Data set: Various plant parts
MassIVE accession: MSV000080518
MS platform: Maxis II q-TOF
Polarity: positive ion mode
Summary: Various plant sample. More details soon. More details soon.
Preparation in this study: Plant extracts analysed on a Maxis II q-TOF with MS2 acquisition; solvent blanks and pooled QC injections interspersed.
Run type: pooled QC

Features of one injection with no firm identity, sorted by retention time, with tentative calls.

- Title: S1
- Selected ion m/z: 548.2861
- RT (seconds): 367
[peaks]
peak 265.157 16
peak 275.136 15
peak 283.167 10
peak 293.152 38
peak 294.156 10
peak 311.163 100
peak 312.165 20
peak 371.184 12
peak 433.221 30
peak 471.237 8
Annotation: C29H42NO9+; most likely C29H38O9 as [M+NH4]+. No structure assigned. This scan alone may not settle the call.
Peak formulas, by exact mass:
- 265.157 C19H21O+
- 283.167 C19H23O2+
- 293.152 C20H21O2+
- 311.163 C20H23O3+
- 371.184 C22H27O5+
- 433.221 C24H33O7+
- 471.237 C27H35O7+
Structure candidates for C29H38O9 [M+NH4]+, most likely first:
- CC=C(C)C(=O)OC1C(OC(C)=O)C(C)=CC23OC2(CC(C)C3=O)C(=O)C(C)C(OC(C)=O)C2C1C2(C)C 0.22
- none of these 0.78

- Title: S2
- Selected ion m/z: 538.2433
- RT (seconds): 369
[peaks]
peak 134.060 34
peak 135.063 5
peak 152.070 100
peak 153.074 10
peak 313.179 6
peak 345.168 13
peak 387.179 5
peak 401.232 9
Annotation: C30H36NO8+; most likely C30H35NO8 as [M+H]+. No structure assigned. Class: Prenol lipids.
Peak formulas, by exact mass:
- 134.060 C8H8NO+
- 152.070 C8H10NO2+
- 313.179 C20H25O3+
- 345.168 C20H25O5+
- 387.179 C22H27O6+
- 401.232 C24H33O5+
Structure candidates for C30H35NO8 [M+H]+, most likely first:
- CNc1ccccc1C(=O)OC1C(C)C2(O)C(C=C(C=O)CC3(O)C(=O)C(C)=CC32)C2C(C)(C)C12OC(C)=O (in silico) 0.05
- CNc1ccccc1C(=O)OC1C(C)C2(O)C3C=C(C)C(=O)C3CC(CC=O)=CC2C2C(C)(C)C12OC(=O)O 0.05
- none of these 0.90

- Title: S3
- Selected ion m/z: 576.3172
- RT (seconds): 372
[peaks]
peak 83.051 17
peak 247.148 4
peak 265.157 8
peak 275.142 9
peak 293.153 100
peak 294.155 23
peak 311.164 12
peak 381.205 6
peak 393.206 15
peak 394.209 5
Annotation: [M+NH4]+ of C31H42O9; a weak lead is CC=C(C)C(=O)OCC1(C)C2C3C=C(COC(C)=O)CC4(O)C(=O)C(C)=CC4C3(O)C(C)CC21OC(=O)C(C)C or something close to it. Class: Prenol lipids.
Peak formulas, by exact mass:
- 247.148 C19H19+
- 265.157 C19H21O+
- 275.142 C20H19O+
- 293.153 C20H21O2+
- 311.164 C20H23O3+
- 381.205 C24H29O4+
Structure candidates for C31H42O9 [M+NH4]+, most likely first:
- CC=C(C)C(=O)OCC1(C)C2C3C=C(COC(C)=O)CC4(O)C(=O)C(C)=CC4C3(O)C(C)CC21OC(=O)C(C)C 0.18
- CC=C(C)C(=O)OC12CC(C)C3(O)C(C=C(COC(C)=O)CC4(O)C(=O)C(C)=CC43)C1C2(C)COC(=O)C(C)C 0.11
- none of these 0.71

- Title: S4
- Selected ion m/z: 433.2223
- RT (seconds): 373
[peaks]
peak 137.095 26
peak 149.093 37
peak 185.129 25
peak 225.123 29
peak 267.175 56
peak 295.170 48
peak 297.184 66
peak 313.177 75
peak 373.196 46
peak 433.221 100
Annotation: Ion formula probably C24H33O7+.
Peak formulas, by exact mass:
- 137.095 C9H13O+
- 267.175 C19H23O+
- 295.170 C20H23O2+
- 297.184 C20H25O2+
- 313.177 C20H25O3+
- 373.196 C22H29O5+
- 433.221 C24H33O7+ (precursor)

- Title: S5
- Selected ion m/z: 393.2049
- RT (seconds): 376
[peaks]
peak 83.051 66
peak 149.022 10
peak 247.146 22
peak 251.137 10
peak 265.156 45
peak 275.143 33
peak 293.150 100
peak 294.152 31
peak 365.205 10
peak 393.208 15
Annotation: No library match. Formula candidates: C17H33N2O6S+, score 0.35. Mass differences fit C6H10O4 to 247.146. By mass alone: 83.051 C5H7O+.

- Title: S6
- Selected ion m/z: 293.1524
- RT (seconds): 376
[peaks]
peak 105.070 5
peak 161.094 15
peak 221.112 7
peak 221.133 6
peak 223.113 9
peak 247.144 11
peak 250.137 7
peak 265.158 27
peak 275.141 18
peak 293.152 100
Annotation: Ion formula probably C20H21O2+. This scan alone may not settle the call.
Peak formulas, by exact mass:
- 105.070 C8H9+
- 221.133 C17H17+
- 223.113 C16H15O+
- 265.158 C19H21O+
- 275.141 C20H19O+
- 293.152 C20H21O2+ (precursor)

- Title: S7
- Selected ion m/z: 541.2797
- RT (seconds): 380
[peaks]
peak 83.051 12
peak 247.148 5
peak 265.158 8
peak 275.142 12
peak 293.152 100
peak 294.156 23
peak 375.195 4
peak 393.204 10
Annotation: Ion formula probably C31H41O8+.
Peak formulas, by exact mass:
- 247.148 C19H19+
- 265.158 C19H21O+
- 275.142 C20H19O+
- 293.152 C20H21O2+
- 375.195 C25H27O3+
- 393.204 C25H29O4+
Structure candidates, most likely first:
- CC=C(C)C(=O)OCC1(C)C2C3C=C(COC(C)=O)CC4(O)C(=O)C(C)=CC4C3(O)C(C)CC21OC(=O)C(C)C as [M+H-H2O]+ 0.09
- CC=C(C)C(=O)OC12CC(C)C3(O)C(C=C(COC(C)=O)CC4(O)C(=O)C(C)=CC43)C1C2(C)COC(=O)C(C)C as [M+H-H2O]+ 0.06
- CC=C(C)C(=O)OCC1(C)C2C3C=C(COC(C)=O)C=C4C(=O)C(C)=CC4C3(O)C(C)CC21OC(=O)C(C)C as [M+H]+ (in silico) 0.04
- none of these 0.81

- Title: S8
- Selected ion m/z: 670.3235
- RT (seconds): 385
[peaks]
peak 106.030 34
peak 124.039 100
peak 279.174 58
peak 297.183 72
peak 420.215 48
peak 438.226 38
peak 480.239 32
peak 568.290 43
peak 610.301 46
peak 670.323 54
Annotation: [M+H]+ of C36H47NO11; a weak lead is C=C1CC(OC(C)=O)C(OC(=O)c2cccnc2)C(C)(C)C=CC(C)C(=O)C2(OC(C)=O)CC(C)C(OC(=O)C(C)C)C2C1OC(C)=O or something close to it.
Peak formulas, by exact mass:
- 106.030 C6H4NO+
- 124.039 C6H6NO2+
- 279.174 C20H23O+
- 297.183 C20H25O2+
- 420.215 C26H30NO4+
- 438.226 C26H32NO5+
- 568.290 C32H42NO8+
- 610.301 C34H44NO9+
- 670.323 C36H48NO11+ (precursor)
Structure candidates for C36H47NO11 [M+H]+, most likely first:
- C=C1CC(OC(C)=O)C(OC(=O)c2cccnc2)C(C)(C)C=CC(C)C(=O)C2(OC(C)=O)CC(C)C(OC(=O)C(C)C)C2C1OC(C)=O 0.24
- Esulatin M, (rel)-, C=C1C(OC(=O)C(C)C)CC(OC(=O)c2cccnc2)C(C)(C)C=CC(C)C(=O)C2(OC(C)=O)CC(C)C(OC(C)=O)C2C1OC(C)=O 0.09
- none of these 0.67

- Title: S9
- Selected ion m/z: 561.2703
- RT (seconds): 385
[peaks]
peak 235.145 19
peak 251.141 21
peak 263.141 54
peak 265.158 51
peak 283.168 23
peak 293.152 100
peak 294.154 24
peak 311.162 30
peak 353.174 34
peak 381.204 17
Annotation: C30H41O10+; most likely C30H40O10 as [M+H]+. No structure assigned.
Peak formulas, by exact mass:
- 235.145 C18H19+
- 251.141 C18H19O+
- 263.141 C19H19O+
- 265.158 C19H21O+
- 283.168 C19H23O2+
- 293.152 C20H21O2+
- 311.162 C20H23O3+
- 353.174 C22H25O4+
- 381.204 C24H29O4+

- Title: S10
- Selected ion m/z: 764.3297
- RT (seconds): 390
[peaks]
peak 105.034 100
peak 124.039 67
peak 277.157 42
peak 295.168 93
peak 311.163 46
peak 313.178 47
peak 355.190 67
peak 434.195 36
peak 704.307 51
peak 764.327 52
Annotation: Ion formula probably C41H50NO13+.
Peak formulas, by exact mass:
- 105.034 C7H5O+
- 124.039 C6H6NO2+
- 277.157 C20H21O+
- 295.168 C20H23O2+
- 311.163 C20H23O3+
- 313.178 C20H25O3+
- 355.190 C22H27O4+
- 434.195 C26H28NO5+
- 704.307 C39H46NO11+
- 764.327 C41H50NO13+ (precursor)

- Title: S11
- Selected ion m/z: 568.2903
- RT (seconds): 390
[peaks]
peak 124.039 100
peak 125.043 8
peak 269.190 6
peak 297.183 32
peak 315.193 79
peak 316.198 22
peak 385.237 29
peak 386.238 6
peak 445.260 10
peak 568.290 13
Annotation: C32H42NO8+; most likely C32H41NO8 as [M+H]+. No structure assigned.
Peak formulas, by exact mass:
- 124.039 C6H6NO2+
- 269.190 C19H25O+
- 297.183 C20H25O2+
- 315.193 C20H27O3+
- 385.237 C24H33O4+
- 445.260 C26H37O6+
- 568.290 C32H42NO8+ (precursor)
Structure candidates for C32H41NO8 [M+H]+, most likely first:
- CC(=O)OC1(C)C(OC(=O)C(C)C)C(OC(=O)c2cccnc2)C2(C)C(C)=CCCC2C1(C)CCC1=CC(=O)OC1 (in silico) 0.10
- CCCC(=O)OC1C(C)CC2(OC(C)=O)C(=O)C(C)=CC3C(CCC4(CO4)C(OC(=O)c4cccnc4)C12)C3(C)C (in silico) 0.05
- none of these 0.85

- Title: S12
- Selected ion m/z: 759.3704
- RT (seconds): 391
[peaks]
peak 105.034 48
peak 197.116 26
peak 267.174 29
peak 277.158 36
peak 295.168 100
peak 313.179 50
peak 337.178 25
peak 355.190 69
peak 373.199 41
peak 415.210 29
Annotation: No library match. Formula candidates: C44H55O11+, score 0.13.

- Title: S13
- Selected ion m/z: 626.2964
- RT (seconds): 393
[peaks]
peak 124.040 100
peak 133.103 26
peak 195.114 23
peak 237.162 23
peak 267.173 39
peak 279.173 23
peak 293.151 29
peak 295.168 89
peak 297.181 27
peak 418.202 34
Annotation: Ion formula probably C34H44NO10+.
Peak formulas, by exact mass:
- 124.040 C6H6NO2+
- 133.103 C10H13+
- 237.162 C18H21+
- 267.173 C19H23O+
- 279.173 C20H23O+
- 293.151 C20H21O2+
- 295.168 C20H23O2+
- 297.181 C20H25O2+

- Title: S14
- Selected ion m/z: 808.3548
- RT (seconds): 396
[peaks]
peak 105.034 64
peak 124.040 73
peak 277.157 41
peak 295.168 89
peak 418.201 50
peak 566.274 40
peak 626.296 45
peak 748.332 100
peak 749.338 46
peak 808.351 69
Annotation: [M+H]+ of C43H53NO14; a weak lead is Jatrophane 3, C=C1C(OC(=O)C(C)C)C(O)C(OC(=O)c2cccnc2)C(C)(C)C=CC(C)C(OC(C)=O)C2(O)CC(C)(OC(C)=O)C(OC(=O)c3ccccc3)C2C1OC(C)=O or something close to it. Class: Prenol lipids.
Peak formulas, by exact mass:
- 105.034 C7H5O+
- 124.040 C6H6NO2+
- 277.157 C20H21O+
- 295.168 C20H23O2+
- 418.201 C26H28NO4+
- 748.332 C41H50NO12+
- 808.351 C43H54NO14+ (precursor)
Structure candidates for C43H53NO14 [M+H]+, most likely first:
- Jatrophane 3, C=C1C(OC(=O)C(C)C)C(O)C(OC(=O)c2cccnc2)C(C)(C)C=CC(C)C(OC(C)=O)C2(O)CC(C)(OC(C)=O)C(OC(=O)c3ccccc3)C2C1OC(C)=O 0.10
- none of these 0.90

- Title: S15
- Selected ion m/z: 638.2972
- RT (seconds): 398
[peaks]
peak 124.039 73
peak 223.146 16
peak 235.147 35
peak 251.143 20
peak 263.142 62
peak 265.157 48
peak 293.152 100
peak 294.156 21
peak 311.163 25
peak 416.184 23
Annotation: [M+H]+ of C35H43NO10; a weak lead is C=C(C)C1C=CC(OC(=O)c2cccnc2)C23COC(C)(C(=O)C4(OC(C)=O)CC(C)C(OC(=O)CCC)C4C2OC(=O)CC)C13 or something close to it.
Peak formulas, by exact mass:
- 124.039 C6H6NO2+
- 223.146 C17H19+
- 235.147 C18H19+
- 251.143 C18H19O+
- 263.142 C19H19O+
- 265.157 C19H21O+
- 293.152 C20H21O2+
- 311.163 C20H23O3+
- 416.184 C26H26NO4+
Structure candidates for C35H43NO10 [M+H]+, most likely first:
- C=C(C)C1C=CC(OC(=O)c2cccnc2)C23COC(C)(C(=O)C4(OC(C)=O)CC(C)C(OC(=O)CC)C4C2OC(=O)CCC)C13 0.10
- C=C(C)C1C=CC(OC(=O)c2ccccn2)C23COC(C)(C(=O)C4(OC(C)=O)CC(C)C(OC(=O)CC)C4C2OC(=O)CCC)C13 0.05
- C=C(C)C1C=CC(OC(=O)c2cccnc2)C23COC(C)(C(=O)C4(OC(C)=O)CC(C)C(OC(=O)CCC)C4C2OC(=O)CC)C13 0.05
- C=C(C)C1C=CC(OC(=O)c2ccccn2)C23COC(C)(C(=O)C4(OC(C)=O)CC(C)C(OC(=O)CCC)C4C2OC(=O)CC)C13 0.04
- none of these 0.76

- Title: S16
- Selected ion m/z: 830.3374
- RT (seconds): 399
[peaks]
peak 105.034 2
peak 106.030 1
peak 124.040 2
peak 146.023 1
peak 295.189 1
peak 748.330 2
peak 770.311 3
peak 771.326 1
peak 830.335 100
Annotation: C43H53NNaO14+; most likely C43H53NO14 as [M+Na]+. No structure assigned.
Peak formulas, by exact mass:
- 105.034 C7H5O+
- 106.030 C6H4NO+
- 124.040 C6H6NO2+
- 770.311 C41H49NNaO12+
- 771.326 C42H52NaO12+
- 830.335 C43H53NNaO14+ (precursor)
Structure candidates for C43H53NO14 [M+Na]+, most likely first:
- Jatrophane 3, C=C1C(OC(=O)C(C)C)C(O)C(OC(=O)c2cccnc2)C(C)(C)C=CC(C)C(OC(C)=O)C2(O)CC(C)(OC(C)=O)C(OC(=O)c3ccccc3)C2C1OC(C)=O 0.43
- none of these 0.57

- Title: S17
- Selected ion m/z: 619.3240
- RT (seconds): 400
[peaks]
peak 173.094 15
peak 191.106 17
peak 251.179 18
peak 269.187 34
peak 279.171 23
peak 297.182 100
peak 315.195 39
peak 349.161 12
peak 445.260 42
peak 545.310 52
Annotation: Ion formula probably C32H47N2O10+. This ion alone may not settle the call.
Peak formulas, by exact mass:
- 173.094 C12H13O+
- 191.106 C12H15O2+
- 251.179 C19H23+
- 315.195 C20H27O3+
- 445.260 C26H37O6+

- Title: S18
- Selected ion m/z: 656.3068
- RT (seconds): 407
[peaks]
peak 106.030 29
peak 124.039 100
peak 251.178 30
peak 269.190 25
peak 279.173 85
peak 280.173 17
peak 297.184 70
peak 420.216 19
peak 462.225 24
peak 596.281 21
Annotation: C35H46NO11+; most likely C35H45NO11 as [M+H]+. No structure assigned.
Peak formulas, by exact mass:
- 106.030 C6H4NO+
- 124.039 C6H6NO2+
- 251.178 C19H23+
- 269.190 C19H25O+
- 279.173 C20H23O+
- 297.184 C20H25O2+
- 420.216 C26H30NO4+
- 462.225 C28H32NO5+
- 596.281 C33H42NO9+
Structure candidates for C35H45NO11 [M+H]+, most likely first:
- C=C1CC(OC(C)=O)C(OC(=O)c2cccnc2)C(C)(C)C=CC(C)C(=O)C2(OC(C)=O)CC(C)C(OC(=O)CC)C2C1OC(C)=O 0.23
- none of these 0.77

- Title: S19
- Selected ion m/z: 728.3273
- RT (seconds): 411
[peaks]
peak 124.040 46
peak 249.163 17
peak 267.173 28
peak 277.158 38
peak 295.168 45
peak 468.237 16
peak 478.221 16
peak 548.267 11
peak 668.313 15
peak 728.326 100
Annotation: Ion formula probably C38H50NO13+.
Peak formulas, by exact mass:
- 124.040 C6H6NO2+
- 249.163 C19H21+
- 267.173 C19H23O+
- 277.158 C20H21O+
- 295.168 C20H23O2+
- 468.237 C27H34NO6+
- 478.221 C28H32NO6+
- 668.313 C36H46NO11+
- 728.326 C38H50NO13+ (precursor)

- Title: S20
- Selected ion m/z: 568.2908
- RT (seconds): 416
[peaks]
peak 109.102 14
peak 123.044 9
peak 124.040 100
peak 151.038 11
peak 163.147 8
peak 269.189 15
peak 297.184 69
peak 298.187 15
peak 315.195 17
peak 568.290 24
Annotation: C32H42NO8+; most likely C32H41NO8 as [M+H]+. No structure assigned.
Peak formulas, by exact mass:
- 109.102 C8H13+
- 123.044 C7H7O2+
- 124.040 C6H6NO2+
- 151.038 C8H7O3+
- 163.147 C12H19+
- 269.189 C19H25O+
- 297.184 C20H25O2+
- 315.195 C20H27O3+
- 568.290 C32H42NO8+ (precursor)

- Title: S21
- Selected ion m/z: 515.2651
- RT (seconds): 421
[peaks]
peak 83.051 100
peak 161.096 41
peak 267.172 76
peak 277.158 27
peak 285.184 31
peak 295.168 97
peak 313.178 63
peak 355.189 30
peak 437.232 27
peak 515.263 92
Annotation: Ion formula probably C29H39O8+. Class: Prenol lipids.
Peak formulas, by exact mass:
- 161.096 C11H13O+
- 267.172 C19H23O+
- 277.158 C20H21O+
- 285.184 C19H25O2+
- 295.168 C20H23O2+
- 313.178 C20H25O3+
- 355.189 C22H27O4+
- 437.232 C27H33O5+
- 515.263 C29H39O8+ (precursor)

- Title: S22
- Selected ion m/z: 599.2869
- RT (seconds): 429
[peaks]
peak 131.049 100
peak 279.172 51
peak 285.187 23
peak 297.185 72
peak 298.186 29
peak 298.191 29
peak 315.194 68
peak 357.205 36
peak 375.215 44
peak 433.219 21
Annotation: Ion formula probably C33H43O10+. This ion alone may not settle the call.
Peak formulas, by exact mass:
- 131.049 C9H7O+
- 279.172 C20H23O+
- 285.187 C19H25O2+
- 297.185 C20H25O2+
- 315.194 C20H27O3+
- 357.205 C22H29O4+
- 375.215 C22H31O5+

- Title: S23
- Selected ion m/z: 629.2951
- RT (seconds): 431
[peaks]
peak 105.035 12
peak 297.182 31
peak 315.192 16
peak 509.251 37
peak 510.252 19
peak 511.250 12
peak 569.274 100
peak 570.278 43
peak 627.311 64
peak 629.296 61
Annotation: C32H46NaO11+; most likely C32H46O11 as [M+Na]+. No structure assigned.
Peak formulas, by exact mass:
- 105.035 C7H5O+
- 629.296 C32H46NaO11+ (precursor)

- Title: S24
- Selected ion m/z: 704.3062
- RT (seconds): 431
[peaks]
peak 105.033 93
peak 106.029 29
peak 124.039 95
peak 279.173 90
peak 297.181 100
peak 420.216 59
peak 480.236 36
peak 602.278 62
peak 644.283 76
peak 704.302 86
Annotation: C39H46NO11+; most likely C39H45NO11 as [M+H]+. No structure assigned.
Peak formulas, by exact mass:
- 105.033 C7H5O+
- 106.029 C6H4NO+
- 124.039 C6H6NO2+
- 279.173 C20H23O+
- 297.181 C20H25O2+
- 420.216 C26H30NO4+
- 480.236 C28H34NO6+
- 602.278 C35H40NO8+
- 644.283 C37H42NO9+
- 704.302 C39H46NO11+ (precursor)

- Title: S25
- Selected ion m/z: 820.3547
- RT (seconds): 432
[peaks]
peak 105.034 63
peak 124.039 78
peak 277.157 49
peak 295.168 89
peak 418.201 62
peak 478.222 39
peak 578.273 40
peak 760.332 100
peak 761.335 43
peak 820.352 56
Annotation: C44H54NO14+; most likely C44H53NO14 as [M+H]+. No structure assigned.
Peak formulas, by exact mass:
- 105.034 C7H5O+
- 124.039 C6H6NO2+
- 277.157 C20H21O+
- 295.168 C20H23O2+
- 418.201 C26H28NO4+
- 760.332 C42H50NO12+
- 820.352 C44H54NO14+ (precursor)

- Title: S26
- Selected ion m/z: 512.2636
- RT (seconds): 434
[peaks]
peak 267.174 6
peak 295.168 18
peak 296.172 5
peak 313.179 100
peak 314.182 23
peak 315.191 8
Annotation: Ion formula probably C29H38NO7+. This ion alone may not settle the call.
Peak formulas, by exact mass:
- 267.174 C19H23O+
- 295.168 C20H23O2+
- 313.179 C20H25O3+
- 315.191 C20H27O3+

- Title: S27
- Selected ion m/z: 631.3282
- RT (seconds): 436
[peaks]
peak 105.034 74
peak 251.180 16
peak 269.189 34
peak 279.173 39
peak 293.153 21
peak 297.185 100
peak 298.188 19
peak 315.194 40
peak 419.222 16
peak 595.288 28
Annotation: Ion formula probably C33H47N2O10+. This ion alone may not settle the call.
Peak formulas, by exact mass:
- 105.034 C7H5O+
- 251.180 C19H23+
- 269.189 C19H25O+
- 293.153 C20H21O2+
- 297.185 C20H25O2+

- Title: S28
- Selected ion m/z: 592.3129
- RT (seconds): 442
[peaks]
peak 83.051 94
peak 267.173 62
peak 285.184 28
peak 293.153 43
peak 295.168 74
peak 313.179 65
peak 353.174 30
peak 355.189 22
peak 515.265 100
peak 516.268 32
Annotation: C31H46NO10+; most likely C31H42O10 as [M+NH4]+. No structure assigned. This scan alone may not settle the call.
Peak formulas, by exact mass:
- 267.173 C19H23O+
- 285.184 C19H25O2+
- 293.153 C20H21O2+
- 295.168 C20H23O2+
- 313.179 C20H25O3+
- 353.174 C22H25O4+
- 355.189 C22H27O4+
- 515.265 C29H39O8+

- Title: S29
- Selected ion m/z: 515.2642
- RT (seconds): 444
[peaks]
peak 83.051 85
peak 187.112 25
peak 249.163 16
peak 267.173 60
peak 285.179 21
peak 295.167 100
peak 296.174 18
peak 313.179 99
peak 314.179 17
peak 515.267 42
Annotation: Ion formula probably C29H39O8+. Class: Prenol lipids.
Peak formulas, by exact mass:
- 187.112 C13H15O+
- 249.163 C19H21+
- 267.173 C19H23O+
- 295.167 C20H23O2+
- 313.179 C20H25O3+
- 515.267 C29H39O8+ (precursor)

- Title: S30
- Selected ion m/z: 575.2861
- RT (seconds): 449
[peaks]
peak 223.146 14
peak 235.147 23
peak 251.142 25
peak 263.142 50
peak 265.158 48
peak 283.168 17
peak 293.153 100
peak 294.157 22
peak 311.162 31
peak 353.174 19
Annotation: Ion formula probably C31H43O10+. This ion alone may not settle the call.
Peak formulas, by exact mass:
- 223.146 C17H19+
- 235.147 C18H19+
- 251.142 C18H19O+
- 263.142 C19H19O+
- 265.158 C19H21O+
- 283.168 C19H23O2+
- 293.153 C20H21O2+
- 311.162 C20H23O3+
- 353.174 C22H25O4+

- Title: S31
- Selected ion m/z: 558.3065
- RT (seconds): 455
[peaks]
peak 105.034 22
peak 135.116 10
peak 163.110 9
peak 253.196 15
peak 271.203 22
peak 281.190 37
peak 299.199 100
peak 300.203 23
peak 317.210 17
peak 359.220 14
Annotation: C31H44NO8+; most likely C31H40O8 as [M+NH4]+. No structure assigned.
Peak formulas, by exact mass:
- 105.034 C7H5O+
- 135.116 C10H15+
- 163.110 C11H15O+
- 253.196 C19H25+
- 271.203 C19H27O+
- 281.190 C20H25O+
- 299.199 C20H27O2+
- 317.210 C20H29O3+
- 359.220 C22H31O4+

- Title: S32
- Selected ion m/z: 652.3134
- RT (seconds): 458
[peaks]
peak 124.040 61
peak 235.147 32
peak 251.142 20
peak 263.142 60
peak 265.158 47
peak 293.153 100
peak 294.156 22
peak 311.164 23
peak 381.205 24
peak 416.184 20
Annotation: C36H46NO10+; most likely C36H45NO10 as [M+H]+. No structure assigned. Class: Carboxylic acids and derivatives. This scan alone may not settle the call.
Peak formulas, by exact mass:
- 124.040 C6H6NO2+
- 235.147 C18H19+
- 251.142 C18H19O+
- 263.142 C19H19O+
- 265.158 C19H21O+
- 293.153 C20H21O2+
- 311.164 C20H23O3+
- 381.205 C24H29O4+
- 416.184 C26H26NO4+
Structure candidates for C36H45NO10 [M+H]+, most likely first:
- C=C(C)C1C=CC(OC(=O)c2cccnc2)C23COC(C)(C(=O)C4(OC(C)=O)CC(C)C(OC(=O)CCC)C4C2OC(=O)CCC)C13 0.11
- none of these 0.89

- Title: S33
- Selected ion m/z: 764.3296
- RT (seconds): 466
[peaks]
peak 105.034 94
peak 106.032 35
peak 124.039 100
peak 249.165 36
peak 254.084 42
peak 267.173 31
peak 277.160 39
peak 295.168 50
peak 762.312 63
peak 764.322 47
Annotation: C39H51NNaO13+; most likely C39H51NO13 as [M+Na]+. No structure assigned. This ion alone may not settle the call.
Peak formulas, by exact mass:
- 105.034 C7H5O+
- 124.039 C6H6NO2+
- 249.165 C19H21+
- 254.084 C8H16NO8+
- 277.160 C20H21O+
- 764.322 C39H51NNaO13+ (precursor)

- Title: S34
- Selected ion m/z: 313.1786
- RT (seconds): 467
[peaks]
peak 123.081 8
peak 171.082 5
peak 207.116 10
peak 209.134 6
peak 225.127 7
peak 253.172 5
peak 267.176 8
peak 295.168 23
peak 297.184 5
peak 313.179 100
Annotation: Composition C20H25O3+; not identified further. This scan alone may not settle the call.
Peak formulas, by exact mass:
- 123.081 C8H11O+
- 171.082 C12H11O+
- 207.116 C16H15+
- 209.134 C16H17+
- 225.127 C16H17O+
- 267.176 C19H23O+
- 295.168 C20H23O2+
- 313.179 C20H25O3+ (precursor)
